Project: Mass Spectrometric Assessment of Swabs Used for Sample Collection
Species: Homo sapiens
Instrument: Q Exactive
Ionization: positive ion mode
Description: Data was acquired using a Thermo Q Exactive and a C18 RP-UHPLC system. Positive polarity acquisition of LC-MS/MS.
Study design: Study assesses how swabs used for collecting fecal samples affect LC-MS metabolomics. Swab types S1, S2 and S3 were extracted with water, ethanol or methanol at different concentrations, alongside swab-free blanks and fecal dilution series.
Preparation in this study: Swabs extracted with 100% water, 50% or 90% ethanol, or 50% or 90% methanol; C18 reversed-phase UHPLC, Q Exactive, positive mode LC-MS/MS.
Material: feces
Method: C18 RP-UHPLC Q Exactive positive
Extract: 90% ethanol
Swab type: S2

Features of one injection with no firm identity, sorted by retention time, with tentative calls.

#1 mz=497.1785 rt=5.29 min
peak 497.1788 I=100 <precursor>
peak 233.0790 I=16 <C11H14NaO4+>
peak 129.0523 I=10 <C4H10NaO3+>
peak 381.0961 I=5 <C19H18NaO7+>
peak 277.0677 I=5 <C12H14NaO6+>
peak 89.0598 I=4 <C4H9O2+>
peak 168.1385 I=4
peak 81.0701 I=2 <C6H9+>
peak 83.0859 I=2 <C6H11+>
peak 261.1103 I=2 <C13H18NaO4+>
peak 109.1016 I=1 <C8H13+>
peak 69.0702 I=1 <C5H9+>
peak 119.0857 I=1 <C9H11+>
peak 67.0544 I=1 <C5H7+>
peak 105.0701 I=1 <C8H9+>
peak 93.0699 I=1 <C7H9+>
peak 105.0337 I=1 <C7H5O+>
peak 125.0962 I=1 <C8H13O+>
peak 55.0547 I=1 <C4H7+>
peak 133.0859 I=1 <C6H13O3+>
peak 99.0805 I=1 <C6H11O+>
peak 95.0860 I=1 <C7H11+>
peak 221.9848 I=1
peak 153.0534 I=1 <C6H10NaO3+>
peak 107.0855 I=1 <C8H11+>
peak 79.0546 I=1 <C6H7+>
-> C25H30NaO9+; most likely C25H30O9 as [M+Na]+. No structure assigned. (p = 0.72)

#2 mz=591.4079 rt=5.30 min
peak 591.4099 I=100 <precursor>
peak 89.0600 I=18 <C4H9O2+>
peak 133.0862 I=12 <C6H13O3+>
peak 124.9999 I=11
peak 85.1015 I=10 <C6H13+>
peak 71.0858 I=4 <C5H11+>
peak 59.0497 I=4 <C3H7O+>
peak 57.0704 I=4 <C4H9+>
peak 137.0598 I=4 <C8H9O2+>
peak 125.0963 I=4 <C8H13O+>
peak 97.1015 I=3 <C7H13+>
peak 169.0267 I=3
peak 93.0702 I=3 <C7H9+>
peak 83.0855 I=3 <C6H11+>
peak 121.1014 I=3 <C9H13+>
peak 95.0497 I=3 <C6H7O+>
peak 81.0339 I=3 <C5H5O+>
peak 107.0859 I=3 <C8H11+>
peak 95.0855 I=2 <C7H11+>
peak 81.0701 I=2 <C6H9+>
peak 189.0917 I=2 <C12H13O2+>
peak 109.1013 I=2 <C8H13+>
peak 83.0494 I=2 <C5H7O+>
peak 79.0542 I=2 <C6H7+>
peak 75.0006 I=2
peak 71.0495 I=2 <C4H7O+>
-> Tentatively CCCCCCCCCCCOCCOCCOCCOCCOCCOCCOCCOCCOCCO or a related isomer (C29H60O10, [M+Na]+). Another ion of the same compound would help confirm this. (p = 0.52)

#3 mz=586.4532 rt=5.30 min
peak 89.0599 I=100 <C4H9O2+>
peak 133.0861 I=69 <C6H13O3+>
peak 69.0703 I=30 <C5H9+>
peak 97.1015 I=24 <C7H13+>
peak 83.0858 I=20 <C6H11+>
peak 111.1172 I=19 <C8H15+>
peak 177.1130 I=17 <C8H17O4+>
peak 81.0703 I=14 <C6H9+>
peak 95.0857 I=11 <C7H11+>
peak 109.1014 I=11 <C8H13+>
peak 125.0963 I=10 <C8H13O+>
peak 55.0547 I=9 <C4H7+>
peak 125.1328 I=9 <C9H17+>
peak 447.3476 I=8
peak 107.0858 I=7 <C8H11+>
peak 371.2274 I=5 <C16H35O9+>
peak 57.0704 I=5 <C4H9+>
peak 83.0496 I=5 <C5H7O+>
peak 67.0547 I=4 <C5H7+>
peak 71.0860 I=4 <C5H11+>
-> Tentatively CCCCCCCCCCCOCCOCCOCCOCCOCCOCCOCCOCCOCCO or a related isomer (C29H60O10, [M+NH4]+). (p = 0.52).
Chance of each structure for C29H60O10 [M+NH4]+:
CCCCCCCCCCCC(O)COCCOCCOCCOCCOCCOCCOCCOCCO (in silico): 11%
CCCCCCCCCCCOCCOCCOCCOCCOCCOCCOCCOCCOCCO: 5%
other: 84%

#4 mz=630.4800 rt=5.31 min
peak 89.0599 I=100 <C4H9O2+>
peak 133.0862 I=62 <C6H13O3+>
peak 69.0704 I=33 <C5H9+>
peak 97.1015 I=25 <C7H13+>
peak 83.0858 I=20 <C6H11+>
peak 111.1171 I=18 <C8H15+>
peak 95.0857 I=15 <C7H11+>
peak 177.1125 I=15 <C8H17O4+>
peak 81.0701 I=12 <C6H9+>
peak 125.1329 I=12 <C9H17+>
peak 227.1286 I=12 <C12H19O4+>
peak 55.0548 I=11 <C4H7+>
peak 87.0443 I=11 <C4H7O2+>
peak 163.1123 I=9 <C11H15O+>
peak 59.0496 I=9 <C3H7O+>
peak 189.1122 I=9 <C9H17O4+>
peak 57.0704 I=8 <C4H9+>
peak 109.1014 I=8 <C8H13+>
peak 125.0963 I=8 <C8H13O+>
peak 67.0546 I=8 <C5H7+>
peak 447.3507 I=4
-> Tentatively CCCCCCCCCCCOCCOCCOCCOCCOCCOCCOCCOCCOCCOCCO or a related isomer (C31H64O11, [M+NH4]+). (p = 0.52).
Chance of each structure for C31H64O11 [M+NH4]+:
CCCCCCCCCCCC(O)COCCOCCOCCOCCOCCOCCOCCOCCOCCO (in silico): 7%
CCCCCCCCCCCOCCOCCOCCOCCOCCOCCOCCOCCOCCOCCO: 3%
other: 90%

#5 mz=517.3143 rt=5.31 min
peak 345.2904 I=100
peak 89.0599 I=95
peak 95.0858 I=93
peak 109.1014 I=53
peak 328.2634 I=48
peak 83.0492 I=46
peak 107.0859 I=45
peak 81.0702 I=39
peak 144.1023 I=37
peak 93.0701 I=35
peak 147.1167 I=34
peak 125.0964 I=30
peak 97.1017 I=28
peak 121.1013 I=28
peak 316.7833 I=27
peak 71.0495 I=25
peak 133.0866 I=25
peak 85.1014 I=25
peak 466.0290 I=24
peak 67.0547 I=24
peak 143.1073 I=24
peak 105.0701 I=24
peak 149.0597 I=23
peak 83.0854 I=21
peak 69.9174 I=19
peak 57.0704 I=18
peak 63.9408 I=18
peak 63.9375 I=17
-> Small ions: 147.1167 C11H15+, 144.1023 C7H14NO2+, 143.1073 C8H15O2+, 133.0866 C6H13O3+, 125.0964 C8H13O+, 121.1013 C9H13+, 109.1014 C8H13+, 107.0859 C8H11+, 105.0701 C8H9+, 97.1017 C7H13+, 95.0858 C7H11+, 93.0701 C7H9+, 89.0599 C4H9O2+, 85.1014 C6H13+, 83.0854 C6H11+, 83.0492 C5H7O+, 81.0702 C6H9+, 71.0495 C4H7O+, 67.0547 C5H7+, 57.0704 C4H9+. Possible markers: 133.0866 (polyethylene glycol unit), 89.0599 (polyethylene glycol unit).

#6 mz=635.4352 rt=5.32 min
peak 635.4364 I=100 <precursor>
peak 89.0599 I=56 <C4H9O2+>
peak 57.0704 I=29 <C4H9+>
peak 125.0001 I=28
peak 85.1014 I=27 <C6H13+>
peak 133.0864 I=27 <C6H13O3+>
peak 71.0860 I=26 <C5H11+>
peak 227.1284 I=20 <C12H19O4+>
peak 489.3404 I=18 <C24H50NaO8+>
peak 81.0702 I=9 <C6H9+>
peak 462.3226 I=9
peak 169.0269 I=9
peak 79.0547 I=8 <C6H7+>
peak 55.0547 I=8 <C4H7+>
peak 447.3469 I=8 <C28H47O4+>
peak 91.0544 I=7 <C7H7+>
peak 81.0340 I=7 <C5H5O+>
peak 589.4471 I=7
peak 83.0496 I=7 <C5H7O+>
peak 125.0967 I=6 <C8H13O+>
peak 419.2420 I=6
peak 95.0855 I=6 <C7H11+>
peak 299.8685 I=6
peak 119.0858 I=6 <C9H11+>
peak 93.0700 I=6 <C7H9+>
peak 615.0030 I=5
peak 67.0547 I=5 <C5H7+>
peak 476.4311 I=5
peak 91.9305 I=5
peak 97.1014 I=5 <C7H13+>
peak 135.1461 I=4
peak 117.0705 I=4 <C9H9+>
peak 159.9433 I=4
peak 149.8797 I=4
peak 87.0445 I=4 <C4H7O2+>
peak 52.9360 I=4
-> Tentatively CCCCCCCCCCCOCCOCCOCCOCCOCCOCCOCCOCCOCCOCCO or a related isomer (C31H64O11, [M+Na]+). Another ion of the same compound would help confirm this. (p = 0.51)

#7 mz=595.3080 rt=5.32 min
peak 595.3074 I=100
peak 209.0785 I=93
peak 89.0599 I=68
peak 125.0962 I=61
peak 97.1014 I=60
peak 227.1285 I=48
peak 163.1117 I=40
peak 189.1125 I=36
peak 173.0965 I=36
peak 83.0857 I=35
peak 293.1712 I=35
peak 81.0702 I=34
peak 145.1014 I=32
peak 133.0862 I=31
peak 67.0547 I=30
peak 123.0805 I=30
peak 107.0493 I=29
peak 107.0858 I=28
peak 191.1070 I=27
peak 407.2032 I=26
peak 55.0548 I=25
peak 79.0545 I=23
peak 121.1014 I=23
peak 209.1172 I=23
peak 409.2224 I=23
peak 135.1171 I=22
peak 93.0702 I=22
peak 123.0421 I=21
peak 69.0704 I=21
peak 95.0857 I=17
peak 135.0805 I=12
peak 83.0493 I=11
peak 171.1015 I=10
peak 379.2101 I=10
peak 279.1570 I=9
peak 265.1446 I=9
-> Small ions: 145.1014 C11H13+, 135.1171 C10H15+, 135.0805 C9H11O+, 133.0862 C6H13O3+, 125.0962 C8H13O+, 123.0805 C8H11O+, 121.1014 C9H13+, 107.0858 C8H11+, 107.0493 C7H7O+, 97.1014 C7H13+, 95.0857 C7H11+, 93.0702 C7H9+, 89.0599 C4H9O2+, 83.0857 C6H11+, 83.0493 C5H7O+, 81.0702 C6H9+, 79.0545 C6H7+, 69.0704 C5H9+, 67.0547 C5H7+, 55.0548 C4H7+. Possible markers: 133.0862 (polyethylene glycol unit), 89.0599 (polyethylene glycol unit). Candidate ion formulas, none certain: C29H48NaO11+ (score 0.09, explains 95%).

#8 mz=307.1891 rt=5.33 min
peak 307.1886 I=100 <precursor>
peak 289.1789 I=21
peak 179.1070 I=18 <C11H15O2+>
peak 151.0760 I=17 <C9H11O2+>
peak 185.1365 I=16
peak 135.0205 I=16
peak 95.0854 I=11 <C7H11+>
peak 81.0702 I=11 <C6H9+>
peak 109.1014 I=11 <C8H13+>
peak 119.0856 I=11 <C9H11+>
peak 99.0807 I=10 <C6H11O+>
peak 67.0546 I=9 <C5H7+>
peak 71.0859 I=9 <C5H11+>
peak 93.0698 I=9 <C7H9+>
peak 105.0701 I=9 <C8H9+>
peak 107.0855 I=9 <C8H11+>
peak 135.0804 I=8 <C9H11O+>
peak 165.0913 I=8 <C10H13O2+>
peak 145.1015 I=8 <C11H13+>
peak 137.0960 I=8 <C9H13O+>
peak 133.1012 I=7 <C10H13+>
peak 191.1069 I=7 <C12H15O2+>
peak 123.0804 I=7 <C8H11O+>
peak 173.1172 I=7 <C9H17O3+>
peak 91.0543 I=7 <C7H7+>
peak 69.0703 I=7 <C5H9+>
peak 193.1225 I=7 <C12H17O2+>
peak 261.1848 I=7 <C17H25O2+ (loss of CH2O2)>
peak 271.1702 I=7 <C18H23O2+ (loss of 2 H2O)>
peak 111.0806 I=6 <C7H11O+>
peak 79.0545 I=4 <C6H7+>
peak 125.0966 I=4 <C8H13O+>
peak 121.1015 I=4 <C9H13+>
peak 131.0856 I=4 <C10H11+>
peak 153.0913 I=4 <C9H13O2+>
peak 95.0492 I=4 <C6H7O+>
-> Ion formula C18H27O4+; adduct and structure open. Another ion of the same compound would help confirm this. (p = 0.94)

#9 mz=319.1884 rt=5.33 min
peak 319.1888 I=100 <precursor>
peak 301.2164 I=21
peak 81.0702 I=15 <C6H9+>
peak 95.0857 I=13 <C7H11+>
peak 93.0700 I=12 <C7H9+>
peak 149.0965 I=11 <C10H13O+>
peak 107.0856 I=11 <C8H11+>
peak 105.0336 I=10 <C7H5O+>
peak 55.0548 I=6 <C4H7+>
peak 119.0857 I=5 <C9H11+>
peak 145.1015 I=5 <C11H13+>
peak 69.0703 I=5 <C5H9+>
peak 95.0493 I=5 <C6H7O+>
peak 109.1014 I=5 <C8H13+>
peak 133.1011 I=5 <C10H13+>
peak 105.0703 I=4 <C8H9+>
peak 121.1014 I=4 <C9H13+>
peak 147.1172 I=4 <C11H15+>
peak 135.1171 I=4 <C10H15+>
peak 131.0856 I=4 <C10H11+>
peak 83.0491 I=4 <C5H7O+>
peak 183.1735 I=3
peak 159.1167 I=3 <C12H15+>
peak 135.0804 I=3 <C9H11O+>
peak 157.1025 I=3
peak 71.0860 I=3 <C5H11+>
peak 97.0646 I=3 <C6H9O+>
peak 171.1166 I=3 <C13H15+>
peak 125.0965 I=3 <C8H13O+>
peak 193.1225 I=3 <C12H17O2+>
peak 163.1119 I=3 <C11H15O+>
peak 228.1941 I=3
peak 175.1116 I=3 <C12H15O+>
peak 57.0705 I=3 <C4H9+>
peak 71.0496 I=3 <C4H7O+>
peak 99.0445 I=3 <C5H7O2+>
-> C17H28NaO4+; most likely C17H28O4 as [M+Na]+. No structure assigned. This scan alone may not settle the call. (p = 0.85)

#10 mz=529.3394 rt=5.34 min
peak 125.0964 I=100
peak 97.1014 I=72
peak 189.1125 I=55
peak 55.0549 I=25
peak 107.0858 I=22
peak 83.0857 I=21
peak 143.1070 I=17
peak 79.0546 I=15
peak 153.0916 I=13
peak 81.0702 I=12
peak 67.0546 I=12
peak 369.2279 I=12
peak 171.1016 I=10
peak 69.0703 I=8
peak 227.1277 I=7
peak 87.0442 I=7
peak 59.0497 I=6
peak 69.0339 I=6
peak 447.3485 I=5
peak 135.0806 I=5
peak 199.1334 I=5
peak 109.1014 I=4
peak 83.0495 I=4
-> Candidate ion formulas, none certain: C28H49O9+ (score 0.52, explains 100%); C27H50N2O6P+ (score 0.14, explains 100%). If right, neutral C28H48O9, [M+H]+. Under C28H49O9+: fragment formulas: 369.2279 C20H33O6+, 227.1277 C12H19O4+, 199.1334 C11H19O3+, 189.1125 C9H17O4+, 171.1016 C9H15O3+, 153.0916 C9H13O2+, 143.1070 C8H15O2+, 135.0806 C9H11O+, 125.0964 C8H13O+, 109.1014 C8H13+, 107.0858 C8H11+, 97.1014 C7H13+, 87.0442 C4H7O2+, 83.0857 C6H11+, 83.0495 C5H7O+, 81.0702 C6H9+, 79.0546 C6H7+, 69.0703 C5H9+, 69.0339 C4H5O+, 67.0546 C5H7+, 59.0497 C3H7O+, 55.0549 C4H7+.

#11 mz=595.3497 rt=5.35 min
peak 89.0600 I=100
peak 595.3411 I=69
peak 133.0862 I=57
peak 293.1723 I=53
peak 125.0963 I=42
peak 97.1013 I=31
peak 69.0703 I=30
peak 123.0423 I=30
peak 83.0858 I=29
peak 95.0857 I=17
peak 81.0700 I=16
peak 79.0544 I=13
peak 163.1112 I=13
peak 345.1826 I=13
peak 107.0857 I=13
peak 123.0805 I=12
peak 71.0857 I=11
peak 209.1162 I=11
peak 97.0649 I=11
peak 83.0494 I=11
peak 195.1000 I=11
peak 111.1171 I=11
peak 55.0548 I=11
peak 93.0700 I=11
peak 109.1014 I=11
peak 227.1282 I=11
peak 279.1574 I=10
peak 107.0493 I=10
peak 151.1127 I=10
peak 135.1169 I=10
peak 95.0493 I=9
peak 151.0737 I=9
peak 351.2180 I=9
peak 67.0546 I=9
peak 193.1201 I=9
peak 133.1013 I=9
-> Small ions: 151.1127 C10H15O+, 135.1169 C10H15+, 133.1013 C10H13+, 133.0862 C6H13O3+, 125.0963 C8H13O+, 123.0805 C8H11O+, 111.1171 C8H15+, 109.1014 C8H13+, 107.0857 C8H11+, 107.0493 C7H7O+, 97.1013 C7H13+, 97.0649 C6H9O+, 95.0857 C7H11+, 95.0493 C6H7O+, 93.0700 C7H9+, 89.0600 C4H9O2+, 83.0858 C6H11+, 83.0494 C5H7O+, 81.0700 C6H9+, 79.0544 C6H7+, 71.0857 C5H11+, 69.0703 C5H9+, 67.0546 C5H7+, 55.0548 C4H7+. Possible markers: 133.0862 (polyethylene glycol unit), 89.0600 (polyethylene glycol unit).

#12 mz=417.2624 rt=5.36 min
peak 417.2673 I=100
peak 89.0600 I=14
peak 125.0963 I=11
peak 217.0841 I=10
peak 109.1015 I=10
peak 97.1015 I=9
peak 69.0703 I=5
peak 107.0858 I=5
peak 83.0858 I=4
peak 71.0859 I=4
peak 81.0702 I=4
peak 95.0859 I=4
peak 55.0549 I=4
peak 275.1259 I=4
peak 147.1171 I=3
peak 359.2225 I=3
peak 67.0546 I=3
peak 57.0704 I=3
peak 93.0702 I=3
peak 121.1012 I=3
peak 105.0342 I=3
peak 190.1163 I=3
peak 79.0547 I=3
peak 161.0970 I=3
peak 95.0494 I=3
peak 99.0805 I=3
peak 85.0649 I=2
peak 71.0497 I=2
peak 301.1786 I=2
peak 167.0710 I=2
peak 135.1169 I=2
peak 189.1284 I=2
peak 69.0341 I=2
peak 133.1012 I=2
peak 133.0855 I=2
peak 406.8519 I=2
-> Small ions: 167.0710 C9H11O3+, 147.1171 C11H15+, 135.1169 C10H15+, 133.1012 C10H13+, 125.0963 C8H13O+, 121.1012 C9H13+, 109.1015 C8H13+, 107.0858 C8H11+, 99.0805 C6H11O+, 97.1015 C7H13+, 95.0859 C7H11+, 95.0494 C6H7O+, 93.0702 C7H9+, 89.0600 C4H9O2+, 85.0649 C5H9O+, 83.0858 C6H11+, 81.0702 C6H9+, 79.0547 C6H7+, 71.0859 C5H11+, 71.0497 C4H7O+, 69.0703 C5H9+, 69.0341 C4H5O+, 67.0546 C5H7+, 57.0704 C4H9+, 55.0549 C4H7+. Possible markers: 89.0600 (polyethylene glycol unit).

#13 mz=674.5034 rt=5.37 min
peak 89.0599 I=100 <C4H9O2+>
peak 133.0861 I=52 <C6H13O3+>
peak 69.0702 I=35 <C5H9+>
peak 83.0858 I=23 <C6H11+>
peak 97.1015 I=22 <C7H13+>
peak 95.0859 I=15 <C7H11+>
peak 177.1128 I=14 <C8H17O4+>
peak 111.1169 I=14 <C8H15+>
peak 81.0703 I=13 <C6H9+>
peak 95.0495 I=12 <C6H7O+>
peak 55.0548 I=7 <C4H7+>
peak 131.0855 I=6 <C10H11+>
peak 447.3464 I=6
peak 109.1015 I=6 <C8H13+>
peak 67.0547 I=6 <C5H7+>
peak 87.0443 I=6 <C4H7O2+>
peak 81.0337 I=6 <C5H5O+>
peak 123.1170 I=5 <C9H15+>
peak 125.1328 I=5 <C9H17+>
peak 195.1173 I=5 <C15H15+>
peak 121.0646 I=5 <C8H9O+>
peak 57.0705 I=4 <C4H9+>
peak 253.1611 I=4
peak 107.0858 I=4 <C8H11+>
-> Tentatively CCCCCCCCCCCOCCOCCOCCOCCOCCOCCOCCOCCOCCOCCOCCO or a related isomer (C33H68O12, [M+NH4]+). (p = 0.51).
Chance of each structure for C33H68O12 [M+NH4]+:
CCCCCCCCCCCOCCOCCOCCOCCOCCOCCOCCOCCOCCOCCOCCO: 11%
other: 89%

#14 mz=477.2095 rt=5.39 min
peak 477.2112 I=100 <precursor>
peak 249.1094 I=31 <C12H18NaO4+>
peak 257.0988 I=23 <C10H18NaO6+>
peak 149.0596 I=15 <C9H9O2+>
peak 109.1014 I=13 <C8H13+>
peak 107.0859 I=12 <C8H11+>
peak 361.1251 I=12 <C17H22NaO7+>
peak 93.0702 I=12 <C7H9+>
peak 95.0857 I=12 <C7H11+>
peak 305.1349 I=8
peak 150.0647 I=8
peak 71.0494 I=7 <C4H7O+>
peak 167.0708 I=6 <C9H11O3+>
peak 109.0650 I=6 <C7H9O+>
peak 125.0959 I=6 <C8H13O+>
peak 81.0702 I=6 <C6H9+>
peak 133.1015 I=5 <C10H13+>
peak 163.1126 I=5 <C11H15O+>
peak 69.0704 I=5 <C5H9+>
peak 59.0498 I=5 <C3H7O+>
peak 151.1118 I=5 <C10H15O+>
peak 149.0964 I=5 <C10H13O+>
peak 119.0860 I=5 <C9H11+>
peak 99.0806 I=5 <C6H11O+>
peak 95.0496 I=5 <C6H7O+>
peak 99.0445 I=4 <C5H7O2+>
peak 89.0596 I=4 <C4H9O2+>
peak 67.0546 I=4 <C5H7+>
peak 147.1170 I=4 <C11H15+>
peak 97.1015 I=4 <C7H13+>
peak 121.0649 I=4 <C8H9O+>
peak 143.0856 I=4 <C11H11+>
peak 135.0805 I=4 <C9H11O+>
peak 155.1058 I=4
peak 145.1020 I=4 <C11H13+>
peak 335.1838 I=4 <C17H28NaO5+>
-> C23H34NaO9+; most likely C23H34O9 as [M+Na]+. No structure assigned. This scan alone may not settle the call. (p = 0.88)

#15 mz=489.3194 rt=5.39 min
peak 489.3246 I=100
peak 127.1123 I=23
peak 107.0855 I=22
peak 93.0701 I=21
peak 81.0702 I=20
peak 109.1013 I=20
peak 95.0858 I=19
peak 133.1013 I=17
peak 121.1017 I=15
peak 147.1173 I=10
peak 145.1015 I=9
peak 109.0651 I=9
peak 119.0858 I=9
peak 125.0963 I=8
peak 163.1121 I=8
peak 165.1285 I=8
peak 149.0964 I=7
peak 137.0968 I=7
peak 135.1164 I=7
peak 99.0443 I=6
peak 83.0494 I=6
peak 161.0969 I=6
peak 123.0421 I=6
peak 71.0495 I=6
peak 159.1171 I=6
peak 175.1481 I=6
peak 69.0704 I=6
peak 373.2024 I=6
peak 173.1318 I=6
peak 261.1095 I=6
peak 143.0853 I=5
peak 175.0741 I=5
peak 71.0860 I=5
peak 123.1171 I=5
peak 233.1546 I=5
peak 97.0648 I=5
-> Small ions: 163.1121 C11H15O+, 159.1171 C12H15+, 149.0964 C10H13O+, 147.1173 C11H15+, 145.1015 C11H13+, 143.0853 C11H11+, 137.0968 C9H13O+, 135.1164 C10H15+, 133.1013 C10H13+, 127.1123 C8H15O+, 125.0963 C8H13O+, 123.1171 C9H15+, 121.1017 C9H13+, 119.0858 C9H11+, 109.1013 C8H13+, 109.0651 C7H9O+, 107.0855 C8H11+, 99.0443 C5H7O2+, 95.0858 C7H11+, 93.0701 C7H9+, 83.0494 C5H7O+, 81.0702 C6H9+, 71.0860 C5H11+, 71.0495 C4H7O+, 69.0704 C5H9+. Candidate ion formulas, none certain: C29H45O6+ (score 0.32, explains 96%). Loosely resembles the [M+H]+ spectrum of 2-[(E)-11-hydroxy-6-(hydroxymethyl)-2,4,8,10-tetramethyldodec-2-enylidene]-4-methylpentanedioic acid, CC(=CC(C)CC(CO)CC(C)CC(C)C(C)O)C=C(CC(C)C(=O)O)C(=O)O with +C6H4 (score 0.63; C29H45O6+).
